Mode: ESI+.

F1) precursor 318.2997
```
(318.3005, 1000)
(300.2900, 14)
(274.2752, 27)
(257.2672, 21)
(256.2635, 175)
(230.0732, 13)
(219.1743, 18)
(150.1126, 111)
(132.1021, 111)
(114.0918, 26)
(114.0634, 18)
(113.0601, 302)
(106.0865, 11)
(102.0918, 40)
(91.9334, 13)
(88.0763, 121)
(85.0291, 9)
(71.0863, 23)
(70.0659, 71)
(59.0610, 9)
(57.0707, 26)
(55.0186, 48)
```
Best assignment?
Ion formula C18H40NO3+; adduct and structure open. This scan alone may not settle the call. Retention 127 s.
Assigned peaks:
  m/z 318.3005 C18H40NO3+ (precursor)
  m/z 300.2900 C18H38NO2+ (loss of H2O)
  m/z 274.2752 C16H36NO2+ (loss of C2H4O)
  m/z 256.2635 C16H34NO+ (loss of C2H6O2)
  m/z 150.1126 C6H16NO3+ (loss of C12H24)
  m/z 132.1021 C6H14NO2+ (loss of C12H26O)
  m/z 114.0918 C6H12NO+
  m/z 113.0601 C6H9O2+
  m/z 102.0918 C5H12NO+
  m/z 88.0763 C4H10NO+
  m/z 71.0863 C5H11+
  m/z 70.0659 C4H8N+
  m/z 57.0707 C4H9+
  m/z 55.0186 C3H3O+

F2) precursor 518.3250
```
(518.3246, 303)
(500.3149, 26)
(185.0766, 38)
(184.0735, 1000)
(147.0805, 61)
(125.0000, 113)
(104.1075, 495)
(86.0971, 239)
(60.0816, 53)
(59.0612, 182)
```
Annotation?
Best ion formula, uncertain: C26H49NO7P+. Retention 167 s.
Assigned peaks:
  m/z 518.3246 C26H49NO7P+ (precursor)
  m/z 147.0805 C10H11O+
  m/z 125.0000 C2H6O4P+
  m/z 104.1075 C5H14NO+
  m/z 86.0971 C5H12N+
  m/z 60.0816 C3H10N+

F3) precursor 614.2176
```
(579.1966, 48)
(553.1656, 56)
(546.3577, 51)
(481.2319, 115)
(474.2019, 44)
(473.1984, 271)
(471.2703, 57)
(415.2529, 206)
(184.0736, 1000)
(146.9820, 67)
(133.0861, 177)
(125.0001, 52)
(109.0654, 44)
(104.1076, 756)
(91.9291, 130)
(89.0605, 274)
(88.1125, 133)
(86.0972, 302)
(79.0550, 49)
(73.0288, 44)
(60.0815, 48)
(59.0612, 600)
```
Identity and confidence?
Neutral losses: C2H8NO4P to 473.1984. By mass alone: 104.1076 C5H14NO+, 89.0605 C4H9O2+, 88.1125 C5H14N+, 86.0972 C5H12N+, 59.0612 C2H7N2+. Possible markers: 104.1076 (choline), 89.0605 (polyethylene glycol unit). No formula scored well. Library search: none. Retention 179 s.

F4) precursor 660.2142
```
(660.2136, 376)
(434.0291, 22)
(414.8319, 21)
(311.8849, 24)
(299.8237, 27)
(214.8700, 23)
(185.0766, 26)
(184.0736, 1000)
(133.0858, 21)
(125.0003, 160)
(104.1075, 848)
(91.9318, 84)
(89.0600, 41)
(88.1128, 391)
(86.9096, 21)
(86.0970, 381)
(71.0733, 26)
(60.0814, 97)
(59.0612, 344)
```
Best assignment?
By mass alone: 104.1075 C5H14NO+, 88.1128 C5H14N+, 86.0970 C5H12N+, 60.0814 C3H10N+, 59.0612 C2H7N2+. Possible markers: 104.1075 (choline). No formula scored well. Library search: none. Retention 194 s.

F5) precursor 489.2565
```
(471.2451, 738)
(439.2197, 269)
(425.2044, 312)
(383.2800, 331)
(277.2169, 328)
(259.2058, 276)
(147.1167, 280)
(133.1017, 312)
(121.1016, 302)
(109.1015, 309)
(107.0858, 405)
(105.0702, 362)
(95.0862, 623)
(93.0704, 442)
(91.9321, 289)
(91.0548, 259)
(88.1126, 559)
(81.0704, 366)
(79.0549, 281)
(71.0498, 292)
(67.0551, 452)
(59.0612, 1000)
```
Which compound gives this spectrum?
By mass alone: 133.1017 C10H13+, 121.1016 C9H13+, 109.1015 C8H13+, 107.0858 C8H11+, 105.0702 C8H9+, 95.0862 C7H11+, 93.0704 C7H9+, 91.0548 C7H7+, 88.1126 C5H14N+, 81.0704 C6H9+, 79.0549 C6H7+, 67.0551 C5H7+, 59.0612 C2H7N2+. Possible markers: 91.0548 (benzyl or tropylium). Ranked ion formulas (unconfirmed): C21H37N4O9+ (score 0.17, explains 96%); C24H38N2NaO7+ (score 0.08, explains 96%). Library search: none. Retention 209 s.

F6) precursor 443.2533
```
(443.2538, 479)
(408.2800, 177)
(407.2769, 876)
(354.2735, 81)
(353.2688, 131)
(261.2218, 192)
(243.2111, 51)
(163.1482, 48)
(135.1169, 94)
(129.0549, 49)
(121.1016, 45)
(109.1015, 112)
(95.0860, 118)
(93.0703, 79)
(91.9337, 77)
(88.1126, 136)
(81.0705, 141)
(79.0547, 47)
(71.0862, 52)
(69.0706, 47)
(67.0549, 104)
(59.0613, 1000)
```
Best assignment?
Neutral losses: HCl to 407.2769. By mass alone: 135.1169 C10H15+, 109.1015 C8H13+, 95.0860 C7H11+, 93.0703 C7H9+, 88.1126 C5H14N+, 81.0705 C6H9+, 71.0862 C5H11+, 67.0549 C5H7+, 59.0613 C2H7N2+. No formula scored well. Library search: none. Retention 226 s.

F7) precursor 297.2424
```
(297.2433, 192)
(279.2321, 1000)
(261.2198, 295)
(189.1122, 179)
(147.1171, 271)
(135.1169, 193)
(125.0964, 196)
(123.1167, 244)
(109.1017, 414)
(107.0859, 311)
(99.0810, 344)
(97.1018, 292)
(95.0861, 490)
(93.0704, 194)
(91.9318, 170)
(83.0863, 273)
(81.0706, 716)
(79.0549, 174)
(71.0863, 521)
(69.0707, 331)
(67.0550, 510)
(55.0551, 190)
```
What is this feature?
Tentatively the lipid FA 18:2;O (C18H32O3, [M+H]+). Retention 271 s.
Assigned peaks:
  m/z 297.2433 C18H33O3+ (precursor)
  m/z 279.2321 C18H31O2+ (loss of H2O)
  m/z 147.1171 C11H15+ (loss of C7H18O3)
  m/z 135.1169 C10H15+ (loss of C8H18O3)
  m/z 125.0964 C8H13O+ (loss of C10H20O2)
  m/z 123.1167 C9H15+ (loss of C9H18O3)
  m/z 109.1017 C8H13+ (loss of C10H20O3)
  m/z 107.0859 C8H11+ (loss of C10H22O3)
  m/z 99.0810 C6H11O+ (loss of C12H22O2)
  m/z 97.1018 C7H13+
  m/z 95.0861 C7H11+
  m/z 93.0704 C7H9+
  m/z 83.0863 C6H11+
  m/z 81.0706 C6H9+
  m/z 79.0549 C6H7+
  m/z 71.0863 C5H11+
  m/z 69.0707 C5H9+
  m/z 67.0550 C5H7+
  m/z 55.0551 C4H7+

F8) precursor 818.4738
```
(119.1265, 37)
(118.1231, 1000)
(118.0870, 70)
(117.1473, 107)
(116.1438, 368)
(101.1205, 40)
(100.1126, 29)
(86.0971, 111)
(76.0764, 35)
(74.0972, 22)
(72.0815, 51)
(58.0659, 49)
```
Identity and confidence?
By mass alone: 118.1231 C6H16NO+, 118.0870 C5H12NO2+, 116.1438 C7H18N+, 86.0971 C5H12N+, 72.0815 C4H10N+. No formula scored well. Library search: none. Retention 278 s.

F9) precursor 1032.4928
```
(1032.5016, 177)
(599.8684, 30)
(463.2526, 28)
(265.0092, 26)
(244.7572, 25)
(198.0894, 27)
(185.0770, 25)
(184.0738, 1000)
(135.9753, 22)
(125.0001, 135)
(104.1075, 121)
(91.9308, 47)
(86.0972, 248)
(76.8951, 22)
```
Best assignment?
By mass alone: 104.1075 C5H14NO+, 86.0972 C5H12N+. No formula scored well. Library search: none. Retention 293 s.

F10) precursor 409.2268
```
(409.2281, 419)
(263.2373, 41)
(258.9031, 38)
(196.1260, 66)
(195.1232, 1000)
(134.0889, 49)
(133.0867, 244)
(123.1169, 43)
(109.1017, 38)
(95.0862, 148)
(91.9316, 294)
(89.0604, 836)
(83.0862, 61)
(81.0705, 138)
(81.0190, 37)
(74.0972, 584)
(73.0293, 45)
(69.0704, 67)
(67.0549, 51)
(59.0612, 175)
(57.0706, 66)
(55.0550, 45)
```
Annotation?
By mass alone: 95.0862 C7H11+, 89.0604 C4H9O2+, 83.0862 C6H11+, 81.0705 C6H9+, 74.0972 C4H12N+, 69.0704 C5H9+, 67.0549 C5H7+, 59.0612 C2H7N2+, 57.0706 C4H9+. Possible markers: 89.0604 (polyethylene glycol unit). No formula scored well. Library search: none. Retention 297 s.

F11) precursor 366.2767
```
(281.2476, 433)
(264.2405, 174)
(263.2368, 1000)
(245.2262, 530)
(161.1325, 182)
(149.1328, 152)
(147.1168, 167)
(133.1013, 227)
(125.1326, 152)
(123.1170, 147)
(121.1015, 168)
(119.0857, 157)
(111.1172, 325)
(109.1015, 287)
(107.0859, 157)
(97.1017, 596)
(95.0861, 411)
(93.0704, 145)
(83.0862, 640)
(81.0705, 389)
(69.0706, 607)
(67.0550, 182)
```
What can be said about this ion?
Likely formula C19H37ClO3 ([M+NH4]+, ion C19H41ClNO3+). Another ion of the same compound would help confirm this. Retention 313 s.
Assigned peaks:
  m/z 161.1325 C12H17+
  m/z 149.1328 C11H17+
  m/z 147.1168 C11H15+
  m/z 133.1013 C10H13+
  m/z 125.1326 C9H17+
  m/z 123.1170 C9H15+
  m/z 121.1015 C9H13+
  m/z 119.0857 C9H11+
  m/z 111.1172 C8H15+
  m/z 109.1015 C8H13+
  m/z 107.0859 C8H11+
  m/z 97.1017 C7H13+
  m/z 95.0861 C7H11+
  m/z 93.0704 C7H9+
  m/z 83.0862 C6H11+
  m/z 81.0705 C6H9+
  m/z 69.0706 C5H9+
  m/z 67.0550 C5H7+

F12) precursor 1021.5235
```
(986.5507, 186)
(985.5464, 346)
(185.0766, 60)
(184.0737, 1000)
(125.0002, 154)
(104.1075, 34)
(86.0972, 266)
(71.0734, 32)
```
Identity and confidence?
Neutral losses: HCl to 985.5464. By mass alone: 86.0972 C5H12N+. No formula scored well. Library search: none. Retention 402 s.

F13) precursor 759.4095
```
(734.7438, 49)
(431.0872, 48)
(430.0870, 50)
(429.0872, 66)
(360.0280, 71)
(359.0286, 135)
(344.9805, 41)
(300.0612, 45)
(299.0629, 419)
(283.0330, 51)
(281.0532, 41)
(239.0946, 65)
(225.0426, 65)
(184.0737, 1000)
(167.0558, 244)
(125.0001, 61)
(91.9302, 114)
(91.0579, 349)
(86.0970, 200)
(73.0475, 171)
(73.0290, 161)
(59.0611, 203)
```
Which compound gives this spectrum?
By mass alone: 86.0970 C5H12N+, 73.0290 C3H5O2+, 59.0611 C2H7N2+. No formula scored well. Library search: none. Retention 414 s.

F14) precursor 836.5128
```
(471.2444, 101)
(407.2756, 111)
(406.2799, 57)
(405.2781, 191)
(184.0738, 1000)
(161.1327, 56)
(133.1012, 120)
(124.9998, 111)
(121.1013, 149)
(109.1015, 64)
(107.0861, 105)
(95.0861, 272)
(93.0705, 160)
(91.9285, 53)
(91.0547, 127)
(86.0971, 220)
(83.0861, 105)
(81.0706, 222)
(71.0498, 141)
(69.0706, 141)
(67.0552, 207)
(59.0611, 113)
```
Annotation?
By mass alone: 161.1327 C12H17+, 133.1012 C10H13+, 121.1013 C9H13+, 109.1015 C8H13+, 107.0861 C8H11+, 95.0861 C7H11+, 93.0705 C7H9+, 91.0547 C7H7+, 86.0971 C5H12N+, 83.0861 C6H11+, 81.0706 C6H9+, 69.0706 C5H9+, 67.0552 C5H7+, 59.0611 C2H7N2+. No formula scored well. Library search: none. Retention 644 s.

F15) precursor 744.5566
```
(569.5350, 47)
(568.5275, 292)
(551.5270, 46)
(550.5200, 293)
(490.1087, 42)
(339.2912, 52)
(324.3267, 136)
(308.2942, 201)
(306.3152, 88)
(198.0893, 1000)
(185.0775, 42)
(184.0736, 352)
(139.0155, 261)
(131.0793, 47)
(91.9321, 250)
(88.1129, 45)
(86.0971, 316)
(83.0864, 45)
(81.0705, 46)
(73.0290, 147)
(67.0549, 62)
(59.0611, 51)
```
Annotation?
Likely formula C41H78NO8P ([M+H]+, ion C41H79NO8P+). This scan alone may not settle the call. Retention 656 s.
Assigned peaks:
  m/z 569.5350 C39H69O2+ (loss of C2H10NO6P)
  m/z 550.5200 C35H68NO3+ (loss of C6H11O5P)
  m/z 339.2912 C21H39O3+
  m/z 324.3267 C21H42NO+
  m/z 308.2942 C20H38NO+
  m/z 306.3152 C21H40N+
  m/z 198.0893 C6H17NO4P+
  m/z 139.0155 C3H8O4P+
  m/z 88.1129 C5H14N+
  m/z 86.0971 C5H12N+
  m/z 83.0864 C6H11+
  m/z 81.0705 C6H9+
  m/z 73.0290 C3H5O2+
  m/z 67.0549 C5H7+

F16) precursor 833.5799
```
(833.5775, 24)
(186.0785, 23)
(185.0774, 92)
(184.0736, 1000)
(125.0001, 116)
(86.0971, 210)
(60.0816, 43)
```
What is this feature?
Best ion formula, uncertain: C47H82N2O8P+. Another ion of the same compound would help confirm this. Retention 720 s.
Assigned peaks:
  m/z 833.5775 C47H82N2O8P+ (precursor)
  m/z 125.0001 C2H6O4P+
  m/z 86.0971 C5H12N+
  m/z 60.0816 C3H10N+

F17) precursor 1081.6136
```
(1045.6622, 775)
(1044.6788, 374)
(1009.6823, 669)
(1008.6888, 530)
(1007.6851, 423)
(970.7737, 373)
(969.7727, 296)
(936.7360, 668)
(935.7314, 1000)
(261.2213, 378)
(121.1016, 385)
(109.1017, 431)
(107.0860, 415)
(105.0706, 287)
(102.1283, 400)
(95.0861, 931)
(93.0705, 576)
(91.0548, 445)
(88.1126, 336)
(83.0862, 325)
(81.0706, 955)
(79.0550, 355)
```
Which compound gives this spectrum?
By mass alone: 121.1016 C9H13+, 109.1017 C8H13+, 107.0860 C8H11+, 105.0706 C8H9+, 102.1283 C6H16N+, 95.0861 C7H11+, 93.0705 C7H9+, 91.0548 C7H7+, 88.1126 C5H14N+, 83.0862 C6H11+, 81.0706 C6H9+, 79.0550 C6H7+. Possible markers: 91.0548 (benzyl or tropylium). No formula scored well. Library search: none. Retention 881 s.

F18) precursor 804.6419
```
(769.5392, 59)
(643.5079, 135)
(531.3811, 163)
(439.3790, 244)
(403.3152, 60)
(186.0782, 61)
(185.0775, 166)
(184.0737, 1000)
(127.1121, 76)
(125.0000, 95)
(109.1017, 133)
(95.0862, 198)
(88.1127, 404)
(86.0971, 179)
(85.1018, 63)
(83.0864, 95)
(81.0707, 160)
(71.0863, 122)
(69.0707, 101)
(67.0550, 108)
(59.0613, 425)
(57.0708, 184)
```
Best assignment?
By mass alone: 109.1017 C8H13+, 95.0862 C7H11+, 88.1127 C5H14N+, 86.0971 C5H12N+, 85.1018 C6H13+, 83.0864 C6H11+, 81.0707 C6H9+, 71.0863 C5H11+, 69.0707 C5H9+, 67.0550 C5H7+, 59.0613 C2H7N2+, 57.0708 C4H9+. No formula scored well. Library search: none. Retention 884 s.

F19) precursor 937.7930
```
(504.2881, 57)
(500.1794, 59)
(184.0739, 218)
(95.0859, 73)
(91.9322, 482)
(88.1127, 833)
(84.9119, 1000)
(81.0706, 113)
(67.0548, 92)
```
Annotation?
By mass alone: 95.0859 C7H11+, 88.1127 C5H14N+, 81.0706 C6H9+, 67.0548 C5H7+. No formula scored well. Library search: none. Retention 964 s.

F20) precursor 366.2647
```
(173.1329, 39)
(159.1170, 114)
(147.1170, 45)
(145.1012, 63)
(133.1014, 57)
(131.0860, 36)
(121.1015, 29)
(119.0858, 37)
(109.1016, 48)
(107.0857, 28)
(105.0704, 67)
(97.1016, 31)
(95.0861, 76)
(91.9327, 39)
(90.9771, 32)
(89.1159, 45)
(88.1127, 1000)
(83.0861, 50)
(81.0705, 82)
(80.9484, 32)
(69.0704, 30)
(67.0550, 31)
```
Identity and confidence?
Ranked ion formulas (unconfirmed): C21H36NO4+ (score 0.79, explains 85%). Assuming C21H36NO4+: fragment formulas: 159.1170 C12H15+, 147.1170 C11H15+, 145.1012 C11H13+, 133.1014 C10H13+, 109.1016 C8H13+, 105.0704 C8H9+, 95.0861 C7H11+, 88.1127 C5H14N+, 83.0861 C6H11+, 81.0705 C6H9+. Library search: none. Retention 1040 s.

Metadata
Sample origin: Homo sapiens
Acquired on: Q-Exactive
Preparation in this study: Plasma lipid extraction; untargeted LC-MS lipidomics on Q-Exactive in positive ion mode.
Method: positive mode LC-MS, Q-Exactive
Clinical group: early-stage lung cancer
Material: plasma
Data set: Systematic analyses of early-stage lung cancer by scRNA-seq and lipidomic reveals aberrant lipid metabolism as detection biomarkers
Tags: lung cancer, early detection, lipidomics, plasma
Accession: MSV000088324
